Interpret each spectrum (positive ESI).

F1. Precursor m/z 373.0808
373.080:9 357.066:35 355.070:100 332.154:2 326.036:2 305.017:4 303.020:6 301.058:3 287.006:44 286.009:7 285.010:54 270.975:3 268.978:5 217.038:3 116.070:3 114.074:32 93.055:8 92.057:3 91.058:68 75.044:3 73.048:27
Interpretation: Likely siloxane background ion. Confidence 0.95. It comes off at 24.1 min.

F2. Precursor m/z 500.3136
500.313:100[precursor] 441.240:12[C23H38O6P+] 395.768:1 385.342:1 343.142:1 304.364:2 293.121:1 281.092:1 278.349:1 211.214:1 196.981:1 184.073:2[C5H15NO4P+] 181.026:4[C5H10O5P+] 165.903:1 163.015:6[C5H8O4P+] 147.117:1[C11H15+] 135.970:1 125.000:3[C2H6O4P+] 86.097:27[C5H12N+] 81.071:1 74.951:1 64.016:1
Interpretation: Tentatively the lipid LPC 18:3 (C26H48NO7P, [M+H-H2O]+). Confidence 0.64. It comes off at 23.8 min.

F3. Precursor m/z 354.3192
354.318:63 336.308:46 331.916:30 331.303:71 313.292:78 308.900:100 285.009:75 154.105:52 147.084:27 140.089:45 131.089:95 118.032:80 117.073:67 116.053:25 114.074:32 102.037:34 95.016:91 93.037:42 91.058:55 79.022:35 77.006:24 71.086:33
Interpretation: Neutral losses: H2O to 336.308. By mass alone: 71.086 C5H11+. It comes off at 23.8 min.

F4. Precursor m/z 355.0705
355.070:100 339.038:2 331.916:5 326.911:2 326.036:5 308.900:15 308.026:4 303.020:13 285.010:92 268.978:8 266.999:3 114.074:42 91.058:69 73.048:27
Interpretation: Likely siloxane background ion. Confidence 0.95. It comes off at 24.0 min.

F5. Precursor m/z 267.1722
226.155:12 212.144:3 211.109:4 203.139:17 194.134:10 185.128:2 155.047:20[C4H12O4P+] 140.011:7 116.995:2 98.985:100[H4O4P+]
Interpretation: [M+H]+ of C12H27O4P; a weak lead is Tributyl phosphate, CCCCOP(=O)(OCCCC)OCCCC or something close to it. Class: Organic phosphoric acids and derivatives. Confidence 0.67. It comes off at 23.8 min.
Ranked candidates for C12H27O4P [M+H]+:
Tributyl phosphate, CCCCOP(=O)(OCCCC)OCCCC: 29%
Triisobutyl phosphate, CC(C)COP(=O)(OCC(C)C)OCC(C)C: 9%
none of these: 62%

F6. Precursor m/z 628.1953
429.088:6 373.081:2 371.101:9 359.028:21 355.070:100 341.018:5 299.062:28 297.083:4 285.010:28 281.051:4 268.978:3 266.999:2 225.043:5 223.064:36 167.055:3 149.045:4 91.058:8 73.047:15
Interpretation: Likely siloxane background ion. Confidence 0.95. It comes off at 24.1 min.

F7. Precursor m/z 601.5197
601.519:100[precursor] 214.995:29 214.989:25 135.117:32[C10H15+] 133.101:12[C10H13+] 123.117:19[C9H15+] 121.101:48[C9H13+] 119.086:13[C9H11+] 111.117:11[C8H15+] 109.101:39[C8H13+] 107.086:22[C8H11+] 97.102:27[C7H13+] 95.086:69[C7H11+] 93.070:39[C7H9+] 85.102:35[C6H13+] 83.086:25[C6H11+] 81.070:54[C6H9+] 79.055:27[C6H7+] 71.086:44[C5H11+] 69.071:17[C5H9+] 67.055:35[C5H7+] 57.071:44[C4H9+]
Interpretation: Best ion formula, uncertain: C39H69O4+. It comes off at 24.3 min.

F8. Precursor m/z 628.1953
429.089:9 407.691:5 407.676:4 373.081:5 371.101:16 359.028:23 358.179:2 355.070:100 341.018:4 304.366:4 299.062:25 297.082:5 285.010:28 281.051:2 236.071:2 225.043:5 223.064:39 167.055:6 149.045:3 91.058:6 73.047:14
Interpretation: Likely siloxane background ion. Confidence 0.95. It comes off at 24.3 min.

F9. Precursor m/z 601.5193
601.519:100[precursor] 267.268:12[C18H35O+] 214.997:52 135.117:19[C10H15+] 133.101:12[C10H13+] 123.117:19[C9H15+] 121.101:39[C9H13+] 111.117:14[C8H15+] 109.101:38[C8H13+] 107.086:19[C8H11+] 105.070:11[C8H9+] 97.102:25[C7H13+] 95.086:69[C7H11+] 93.070:39[C7H9+] 85.102:31[C6H13+] 83.086:21[C6H11+] 81.070:53[C6H9+] 79.055:19[C6H7+] 71.086:36[C5H11+] 69.071:16[C5H9+] 67.055:26[C5H7+] 57.071:34[C4H9+]
Interpretation: C39H69O4+; most likely C39H70O5 as [M+H-H2O]+. No structure assigned. Class: Glycerolipids. Confidence 0.88. It comes off at 24.0 min.

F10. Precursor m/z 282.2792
282.279:100[precursor] 265.252:24[C18H33O+] 259.894:21 258.897:15 254.915:13 247.242:25[C18H31+] 241.883:14 240.887:10 236.878:9 235.881:15 231.899:20 149.132:8[C11H17+] 135.117:8[C10H15+] 128.107:6[C7H14NO+] 114.092:6[C6H12NO+] 111.117:9[C8H15+] 109.101:6[C8H13+] 100.076:6[C5H10NO+] 97.102:15[C7H13+] 95.086:9[C7H11+] 83.086:12[C6H11+] 81.070:7[C6H9+]
Interpretation: Probably FA 18:1 amide, C18H35NO, as [M+H]+. Confidence 0.82. It comes off at 23.9 min.

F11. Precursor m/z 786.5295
601.519:14[C39H69O4+] 186.077:4 185.077:10 184.073:100[C5H15NO4P+] 86.097:3
Interpretation: Best ion formula, uncertain: C42H77NO10P+. Class: Glycerophospholipids. Confidence 0.79. It comes off at 24.1 min.

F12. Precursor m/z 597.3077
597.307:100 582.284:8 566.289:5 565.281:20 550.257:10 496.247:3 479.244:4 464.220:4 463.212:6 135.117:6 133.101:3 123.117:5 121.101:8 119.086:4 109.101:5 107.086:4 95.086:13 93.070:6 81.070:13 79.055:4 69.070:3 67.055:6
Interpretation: Neutral losses: CH4O to 565.281. By mass alone: 135.117 C10H15+, 133.101 C10H13+, 123.117 C9H15+, 121.101 C9H13+, 119.086 C9H11+, 109.101 C8H13+, 107.086 C8H11+, 95.086 C7H11+, 93.070 C7H9+, 81.070 C6H9+, 79.055 C6H7+, 69.070 C5H9+, 67.055 C5H7+. Candidate ion formulas, none certain: C34H45O9+ (100% of fragment height). It comes off at 24.0 min.

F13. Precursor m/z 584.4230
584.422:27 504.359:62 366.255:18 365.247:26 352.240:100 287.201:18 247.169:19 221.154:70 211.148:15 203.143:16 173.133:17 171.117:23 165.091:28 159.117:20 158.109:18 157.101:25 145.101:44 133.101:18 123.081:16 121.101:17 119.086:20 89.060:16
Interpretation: By mass alone: 173.133 C13H17+, 171.117 C13H15+, 159.117 C12H15+, 157.101 C12H13+, 145.101 C11H13+, 133.101 C10H13+, 123.081 C8H11O+, 121.101 C9H13+, 119.086 C9H11+, 89.060 C4H9O2+. It comes off at 24.3 min.

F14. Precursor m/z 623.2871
623.286:100[precursor] 605.276:49[C36H37N4O5+] 573.249:15[C35H33N4O4+] 564.272:18 545.255:71[C34H33N4O3+] 539.523:18 538.519:43 422.059:7 383.028:7 382.035:4 381.032:17 345.240:16 328.321:5 291.001:4 280.996:4 279.001:17 228.232:9 210.222:8[C14H28N+] 91.039:4[C3H7O3+] 85.029:4[C4H5O2+] 81.070:4[C6H9+] 75.045:5[C3H7O2+]
Interpretation: Best ion formula, uncertain: C36H39N4O6+. Class: Tetrapyrroles and derivatives. Confidence 0.61. It comes off at 24.2 min.

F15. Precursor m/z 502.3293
502.329:100[precursor] 478.963:2 443.256:15[C23H40O6P+] 405.656:1 357.408:1 307.262:1 303.150:1 217.748:1 216.997:3 216.991:10[C7H6O6P+] 209.782:1 208.206:1[C14H26N+] 184.073:3[C5H15NO4P+] 181.026:3[C5H10O5P+] 163.015:5[C5H8O4P+] 125.000:4[C2H6O4P+] 95.086:1[C7H11+] 86.097:25[C5H12N+] 79.085:1 71.074:2 69.070:1[C5H9+] 56.073:1
Interpretation: Best ion formula, uncertain: C26H49NO6P+. Class: Glycerophospholipids. Confidence 0.82. It comes off at 23.8 min.

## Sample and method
Organism: Euploea core
Instrument: Q Exactive
Study design: Untargeted metabolomics of a gut segment (midgut, MG1) from the butterfly Euploea core.
Project: Euploeacore ECMG1gutsegment untargeted mzxml
